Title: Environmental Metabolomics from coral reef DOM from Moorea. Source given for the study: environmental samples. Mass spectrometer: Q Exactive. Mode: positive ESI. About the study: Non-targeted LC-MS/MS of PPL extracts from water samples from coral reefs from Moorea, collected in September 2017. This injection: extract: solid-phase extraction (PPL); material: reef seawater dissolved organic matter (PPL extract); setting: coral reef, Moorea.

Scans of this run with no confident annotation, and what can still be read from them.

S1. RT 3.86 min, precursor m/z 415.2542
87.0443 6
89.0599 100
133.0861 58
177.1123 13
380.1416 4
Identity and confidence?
Likely Nonaethylene glycol, OCCOCCOCCOCCOCCOCCOCCOCCOCCO (C18H38O10, [M+H]+).
Candidates for C18H38O10 [M+H]+, with the chance of each: 89% Nonaethylene glycol, OCCOCCOCCOCCOCCOCCOCCOCCOCCO | 11% not listed
Peak assignments: m/z 87.0443 C4H7O2+ | m/z 89.0599 C4H9O2+ (piece *CCOCCO) | m/z 133.0861 C6H13O3+ (piece *CCOCCOCCO) | m/z 177.1123 C8H17O4+ (piece *CCOCCOCCOCCO)

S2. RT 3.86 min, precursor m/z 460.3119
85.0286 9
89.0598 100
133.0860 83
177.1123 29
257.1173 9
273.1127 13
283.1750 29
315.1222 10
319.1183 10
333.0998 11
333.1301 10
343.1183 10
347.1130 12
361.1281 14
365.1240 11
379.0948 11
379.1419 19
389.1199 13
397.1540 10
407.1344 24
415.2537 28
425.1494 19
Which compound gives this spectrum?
Tentative composition C20H46NO10+.
Peak assignments: m/z 85.0286 C4H5O2+ | m/z 89.0598 C4H9O2+ | m/z 133.0860 C6H13O3+ | m/z 177.1123 C8H17O4+ | m/z 283.1750 C12H27O7+ | m/z 415.2537 C18H39O10+ (loss of C2H7N)

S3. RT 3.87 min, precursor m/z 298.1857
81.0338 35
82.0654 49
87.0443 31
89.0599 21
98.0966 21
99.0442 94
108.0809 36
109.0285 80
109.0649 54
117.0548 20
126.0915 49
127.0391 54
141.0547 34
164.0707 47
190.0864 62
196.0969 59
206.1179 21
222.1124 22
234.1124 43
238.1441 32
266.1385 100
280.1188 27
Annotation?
Tentative composition C12H28NO7+.
Peak assignments: m/z 81.0338 C5H5O+ | m/z 87.0443 C4H7O2+ | m/z 89.0599 C4H9O2+ | m/z 99.0442 C5H7O2+ | m/z 109.0285 C6H5O2+ | m/z 109.0649 C7H9O+ | m/z 117.0548 C5H9O3+ | m/z 127.0391 C6H7O3+ | m/z 141.0547 C7H9O3+ | m/z 196.0969 C10H14NO3+

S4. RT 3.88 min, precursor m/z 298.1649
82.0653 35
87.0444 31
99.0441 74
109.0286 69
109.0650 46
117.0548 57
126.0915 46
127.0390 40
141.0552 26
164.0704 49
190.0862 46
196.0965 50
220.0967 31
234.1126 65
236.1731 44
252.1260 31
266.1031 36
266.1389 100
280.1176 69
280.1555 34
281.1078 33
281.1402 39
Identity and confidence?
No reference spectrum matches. Formula candidates: C15H24NO5+, score 0.84. Under C15H24NO5+: main product ions: 280.1555 C15H22NO4+, 266.1389 C14H20NO4+, 234.1126 C13H16NO3+, 220.0967 C12H14NO3+, 196.0965 C10H14NO3+, 164.0704 C9H10NO2+, 141.0552 C7H9O3+, 127.0390 C6H7O3+, 126.0915 C7H12NO+, 117.0548 C5H9O3+, 109.0650 C7H9O+, 109.0286 C6H5O2+, 99.0441 C5H7O2+, 87.0444 C4H7O2+, 82.0653 C5H8N+. Losses from the precursor: CH4O to 266.1389.

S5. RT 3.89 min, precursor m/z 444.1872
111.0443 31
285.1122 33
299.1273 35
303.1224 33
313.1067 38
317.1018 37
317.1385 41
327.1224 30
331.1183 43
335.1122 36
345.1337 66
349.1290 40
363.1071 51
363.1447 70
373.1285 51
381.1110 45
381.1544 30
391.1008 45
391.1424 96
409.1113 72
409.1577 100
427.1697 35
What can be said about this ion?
Ion C20H30NO10+, likely [M+NH4]+ of C20H26O10; structure open.
Peak assignments: m/z 111.0443 C6H7O2+ | m/z 285.1122 C17H17O4+ | m/z 299.1273 C18H19O4+ | m/z 303.1224 C17H19O5+ | m/z 313.1067 C18H17O5+ | m/z 317.1018 C17H17O6+ | m/z 317.1385 C18H21O5+ | m/z 327.1224 C19H19O5+ | m/z 331.1183 C18H19O6+ | m/z 335.1122 C17H19O7+ | m/z 345.1337 C19H21O6+ (loss of CH9NO4) | m/z 349.1290 C18H21O7+ (loss of C2H9NO3) | m/z 363.1071 C18H19O8+ (loss of C2H11NO2) | m/z 363.1447 C19H23O7+ (loss of CH7NO3) | m/z 373.1285 C20H21O7+ (loss of H9NO3) | m/z 381.1544 C19H25O8+ (loss of CH5NO2)

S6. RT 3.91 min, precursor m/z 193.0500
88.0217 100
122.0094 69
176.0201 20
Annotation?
The ion is C10H9O4+. This scan alone may not settle the call. Some main peaks are unassigned, so the spectrum may be mixed.

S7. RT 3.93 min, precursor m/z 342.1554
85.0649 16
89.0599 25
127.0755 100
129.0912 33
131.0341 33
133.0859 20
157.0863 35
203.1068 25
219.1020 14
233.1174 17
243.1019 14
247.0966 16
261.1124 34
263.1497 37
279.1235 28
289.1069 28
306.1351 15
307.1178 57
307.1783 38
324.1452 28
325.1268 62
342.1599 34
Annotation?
Tentative composition C16H24NO7+. This scan alone may not settle the call.
Peak assignments: m/z 85.0649 C5H9O+ | m/z 89.0599 C4H9O2+ | m/z 127.0755 C7H11O2+ | m/z 129.0912 C7H13O2+ | m/z 131.0341 C5H7O4+ | m/z 133.0859 C6H13O3+ | m/z 157.0863 C8H13O3+ | m/z 203.1068 C13H15O2+ | m/z 219.1020 C13H15O3+ | m/z 233.1174 C14H17O3+ | m/z 243.1019 C15H15O3+ (loss of CH9NO4) | m/z 247.0966 C14H15O4+ (loss of C2H9NO3) | m/z 261.1124 C15H17O4+ (loss of CH7NO3) | m/z 279.1235 C15H19O5+ (loss of CH5NO2) | m/z 289.1069 C16H17O5+ (loss of 2 H2O + NH3) | m/z 306.1351 C16H20NO5+ (loss of 2 H2O) | m/z 307.1178 C16H19O6+ (loss of H2O + NH3) | m/z 324.1452 C16H22NO6+ (loss of H2O)

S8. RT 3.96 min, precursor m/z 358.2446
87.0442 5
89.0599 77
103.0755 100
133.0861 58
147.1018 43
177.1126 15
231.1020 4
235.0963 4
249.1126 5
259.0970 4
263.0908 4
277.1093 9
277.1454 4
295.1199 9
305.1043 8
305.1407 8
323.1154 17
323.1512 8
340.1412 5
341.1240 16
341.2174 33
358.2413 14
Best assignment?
Tentatively COCCOCCOCCOCCOCCOCCOCCO or a related isomer (C15H32O8, [M+NH4]+). Class: Organooxygen compounds.
Candidates for C15H32O8 [M+NH4]+, with the chance of each: 40% COCCOCCOCCOCCOCCOCCOCCO | 60% not listed
Peak assignments: m/z 87.0442 C4H7O2+ | m/z 89.0599 C4H9O2+ | m/z 103.0755 C5H11O2+ | m/z 133.0861 C6H13O3+ | m/z 147.1018 C7H15O3+ | m/z 177.1126 C8H17O4+ | m/z 341.2174 C15H33O8+ (loss of NH3) | m/z 358.2413 C15H36NO8+ precursor

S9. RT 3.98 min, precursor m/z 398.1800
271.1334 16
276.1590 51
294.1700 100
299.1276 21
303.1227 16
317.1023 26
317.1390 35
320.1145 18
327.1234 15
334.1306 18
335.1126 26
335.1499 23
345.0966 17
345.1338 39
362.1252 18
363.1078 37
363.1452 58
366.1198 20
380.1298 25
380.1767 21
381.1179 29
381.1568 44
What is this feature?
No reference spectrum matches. Formula candidates: C19H28NO8+, score 0.33.

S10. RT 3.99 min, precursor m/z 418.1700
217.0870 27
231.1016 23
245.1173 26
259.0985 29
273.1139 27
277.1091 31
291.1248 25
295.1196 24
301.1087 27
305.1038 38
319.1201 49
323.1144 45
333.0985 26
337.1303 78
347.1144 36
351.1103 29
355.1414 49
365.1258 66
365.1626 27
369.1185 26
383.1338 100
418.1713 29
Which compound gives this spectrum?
Tentative composition C18H28NO10+. Another ion of the same compound would help confirm this.

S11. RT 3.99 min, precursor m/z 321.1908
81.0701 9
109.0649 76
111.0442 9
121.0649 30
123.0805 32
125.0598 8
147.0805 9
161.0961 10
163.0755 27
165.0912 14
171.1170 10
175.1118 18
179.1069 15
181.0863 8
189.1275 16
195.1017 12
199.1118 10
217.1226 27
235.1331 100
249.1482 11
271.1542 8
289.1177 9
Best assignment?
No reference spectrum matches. Formula candidates: C15H29O7+, score 0.66. Top candidate: [M+H]+ of C15H28O7. Under C15H29O7+: assigned ions: 271.1542 C14H23O5+, 249.1482 C15H21O3+, 235.1331 C14H19O3+, 217.1226 C14H17O2+, 189.1275 C13H17O+, 175.1118 C12H15O+, 171.1170 C13H15+, 165.0912 C10H13O2+, 163.0755 C10H11O2+, 161.0961 C11H13O+, 147.0805 C10H11O+, 125.0598 C7H9O2+, 123.0805 C8H11O+, 121.0649 C8H9O+, 111.0442 C6H7O2+, 109.0649 C7H9O+, 81.0701 C6H9+.

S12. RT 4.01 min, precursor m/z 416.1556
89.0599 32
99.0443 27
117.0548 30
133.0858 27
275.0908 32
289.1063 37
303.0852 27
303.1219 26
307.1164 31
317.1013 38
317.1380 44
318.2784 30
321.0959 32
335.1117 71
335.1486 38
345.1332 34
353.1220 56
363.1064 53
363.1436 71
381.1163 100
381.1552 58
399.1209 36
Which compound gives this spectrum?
Ion C18H26NO10+, likely [M+NH4]+ of C18H22O10; structure open.

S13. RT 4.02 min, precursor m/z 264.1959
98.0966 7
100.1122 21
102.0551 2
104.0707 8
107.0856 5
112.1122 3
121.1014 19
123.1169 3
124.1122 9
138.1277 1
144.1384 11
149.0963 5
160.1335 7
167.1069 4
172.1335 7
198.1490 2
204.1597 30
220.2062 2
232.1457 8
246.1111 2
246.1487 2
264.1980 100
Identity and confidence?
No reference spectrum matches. No confident formula. Low-mass fragments fit 172.1335 C9H18NO2+, 160.1335 C8H18NO2+, 149.0963 C10H13O+, 144.1384 C8H18NO+, 124.1122 C8H14N+, 123.1169 C9H15+, 121.1014 C9H13+, 112.1122 C7H14N+, 107.0856 C8H11+, 104.0707 C4H10NO2+, 102.0551 C4H8NO2+, 100.1122 C6H14N+, 98.0966 C6H12N+.

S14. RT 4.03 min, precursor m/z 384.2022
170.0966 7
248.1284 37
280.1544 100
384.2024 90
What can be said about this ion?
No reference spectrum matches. Formula candidates: C19H30NO7+, score 0.86. Under C19H30NO7+: main product ions: 280.1544 C15H22NO4+, 248.1284 C14H18NO3+, 170.0966 C12H12N+.

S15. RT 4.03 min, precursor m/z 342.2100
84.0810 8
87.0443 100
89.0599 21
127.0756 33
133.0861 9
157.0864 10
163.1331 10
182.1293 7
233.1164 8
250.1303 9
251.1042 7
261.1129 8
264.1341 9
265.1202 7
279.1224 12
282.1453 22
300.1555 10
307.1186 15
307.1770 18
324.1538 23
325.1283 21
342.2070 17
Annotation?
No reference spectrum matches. Formula candidates: C18H32NO3S+, score 0.28. Low-mass fragments fit 163.1331 C8H19O3+, 157.0864 C8H13O3+, 133.0861 C6H13O3+, 127.0756 C7H11O2+, 89.0599 C4H9O2+, 87.0443 C4H7O2+, 84.0810 C5H10N+. Commonly read as 89.0599 (polyethylene glycol unit), though other structures fit.
